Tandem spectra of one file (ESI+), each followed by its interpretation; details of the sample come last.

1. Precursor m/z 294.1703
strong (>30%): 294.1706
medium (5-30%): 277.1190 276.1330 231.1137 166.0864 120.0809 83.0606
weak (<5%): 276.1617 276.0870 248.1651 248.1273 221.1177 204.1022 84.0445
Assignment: Tentative composition C16H24NO4+. RT 2.6 min.

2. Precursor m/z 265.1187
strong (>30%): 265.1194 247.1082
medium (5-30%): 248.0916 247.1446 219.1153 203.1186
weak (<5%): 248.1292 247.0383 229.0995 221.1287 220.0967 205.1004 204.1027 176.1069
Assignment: Tentative composition C13H17N2O4+. RT 2.6 min.
Assigned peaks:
176.1069: C11H14NO+
203.1186: C12H15N2O+
204.1027: C12H14NO2+
220.0967: C12H14NO3+
221.1287: C12H17N2O2+
247.1082: C13H15N2O3+
248.0916: C13H14NO4+
265.1194: C13H17N2O4+ precursor

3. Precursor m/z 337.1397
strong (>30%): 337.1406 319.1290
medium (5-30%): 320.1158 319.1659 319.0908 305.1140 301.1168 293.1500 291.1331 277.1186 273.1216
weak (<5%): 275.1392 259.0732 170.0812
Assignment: C16H21N2O6+; most likely C16H20N2O6 as [M+H]+. No structure assigned. RT 2.6 min.
Assigned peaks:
170.0812: C8H12NO3+
273.1216: C12H19NO6+•
275.1392: C15H19N2O3+
277.1186: C14H17N2O4+
293.1500: C15H21N2O4+
305.1140: C15H17N2O5+
319.1290: C16H19N2O5+
337.1406: C16H21N2O6+ precursor

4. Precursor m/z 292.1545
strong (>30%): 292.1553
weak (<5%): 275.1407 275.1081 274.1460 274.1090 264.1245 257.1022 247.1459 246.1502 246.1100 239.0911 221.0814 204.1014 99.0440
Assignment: Tentative composition C16H22NO4+. RT 2.6 min.

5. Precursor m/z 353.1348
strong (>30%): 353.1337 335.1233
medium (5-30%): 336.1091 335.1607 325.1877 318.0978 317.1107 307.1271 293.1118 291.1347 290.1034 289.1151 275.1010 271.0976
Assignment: Tentative composition C16H21N2O7+. RT 2.7 min.
Assigned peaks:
275.1010: C11H17NO7+•
289.1151: C12H19NO7+•
290.1034: C15H16NO5+
291.1347: C15H19N2O4+
318.0978: C16H16NO6+
335.1233: C16H19N2O6+
336.1091: C16H18NO7+
353.1337: C16H21N2O7+ precursor

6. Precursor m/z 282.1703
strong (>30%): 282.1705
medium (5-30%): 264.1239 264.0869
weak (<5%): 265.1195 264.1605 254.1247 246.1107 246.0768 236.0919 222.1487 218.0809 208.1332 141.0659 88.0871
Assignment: The ion is C15H24NO4+. A better scan would help confirm this. RT 2.7 min.

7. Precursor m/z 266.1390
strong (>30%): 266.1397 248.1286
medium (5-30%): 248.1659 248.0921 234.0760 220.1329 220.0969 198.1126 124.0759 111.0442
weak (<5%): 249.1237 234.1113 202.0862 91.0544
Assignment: Probably not a sample metabolite as such: calcium adduct ion, CaC11H25NO2Na+. RT 2.7 min.

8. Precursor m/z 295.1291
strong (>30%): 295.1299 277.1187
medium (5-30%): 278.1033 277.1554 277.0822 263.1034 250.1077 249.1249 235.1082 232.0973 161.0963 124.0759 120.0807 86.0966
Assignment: C14H19N2O5+; most likely C14H18N2O5 as [M+H]+. No structure assigned. RT 2.7 min.
Assigned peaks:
86.0966: C5H12N+
120.0807: C8H10N+
124.0759: C7H10NO+
161.0963: C11H13O+
232.0973: C13H14NO3+
235.1082: C12H15N2O3+
250.1077: C13H16NO4+
263.1034: C13H15N2O4+
277.1187: C14H17N2O4+
278.1033: C14H16NO5+
295.1299: C14H19N2O5+ precursor

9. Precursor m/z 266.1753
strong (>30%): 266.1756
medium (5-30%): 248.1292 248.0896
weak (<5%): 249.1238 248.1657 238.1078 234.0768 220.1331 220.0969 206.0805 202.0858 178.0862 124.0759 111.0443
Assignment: Tentative composition C15H24NO3+. RT 2.7 min.

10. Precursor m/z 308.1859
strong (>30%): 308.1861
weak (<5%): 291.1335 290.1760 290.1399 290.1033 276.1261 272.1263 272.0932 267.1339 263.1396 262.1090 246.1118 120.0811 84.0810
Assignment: Tentative composition C17H26NO4+. The call may need more than this one scan. RT 2.8 min.

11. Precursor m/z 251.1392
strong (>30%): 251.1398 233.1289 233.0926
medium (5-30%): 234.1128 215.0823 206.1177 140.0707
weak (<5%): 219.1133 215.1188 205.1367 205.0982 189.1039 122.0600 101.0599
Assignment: C13H19N2O3+; most likely C13H18N2O3 as [M+H]+. No structure assigned. RT 2.8 min.

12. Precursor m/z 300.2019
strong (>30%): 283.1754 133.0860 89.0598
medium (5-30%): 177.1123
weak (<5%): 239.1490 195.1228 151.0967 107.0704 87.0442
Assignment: Likely Hexaethylene glycol, OCCOCCOCCOCCOCCOCCO (C12H26O7, [M+NH4]+). RT 2.9 min.
Structure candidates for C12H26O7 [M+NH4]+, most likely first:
Hexaethylene glycol, OCCOCCOCCOCCOCCOCCO 0.77
other 0.23
Assigned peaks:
89.0598: C4H9O2+ (*CCOCCO)
133.0860: C6H13O3+ (*CCOCCOCCO)
283.1754: C12H27O7+

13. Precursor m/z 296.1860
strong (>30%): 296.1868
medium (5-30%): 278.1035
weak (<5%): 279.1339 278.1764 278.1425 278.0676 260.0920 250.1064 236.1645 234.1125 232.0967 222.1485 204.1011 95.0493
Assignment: Tentative composition C16H26NO4+. RT 3.0 min.

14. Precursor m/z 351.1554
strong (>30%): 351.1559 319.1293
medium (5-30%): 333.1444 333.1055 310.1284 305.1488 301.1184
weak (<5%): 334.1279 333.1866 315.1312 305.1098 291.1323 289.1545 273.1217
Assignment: Tentative composition C17H23N2O6+. RT 3.0 min.
Assigned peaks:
289.1545: C16H21N2O3+
301.1184: C16H17N2O4+
310.1284: C15H20NO6+
319.1293: C16H19N2O5+
333.1444: C17H21N2O5+
334.1279: C17H20NO6+
351.1559: C17H23N2O6+ precursor

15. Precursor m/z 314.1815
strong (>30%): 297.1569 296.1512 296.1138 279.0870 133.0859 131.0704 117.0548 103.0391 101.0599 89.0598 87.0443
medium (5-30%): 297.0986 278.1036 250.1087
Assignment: Tentative composition C12H28NO8+. RT 3.0 min.

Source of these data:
Source given for the study: environmental samples
Acquired on: Q Exactive
Sample: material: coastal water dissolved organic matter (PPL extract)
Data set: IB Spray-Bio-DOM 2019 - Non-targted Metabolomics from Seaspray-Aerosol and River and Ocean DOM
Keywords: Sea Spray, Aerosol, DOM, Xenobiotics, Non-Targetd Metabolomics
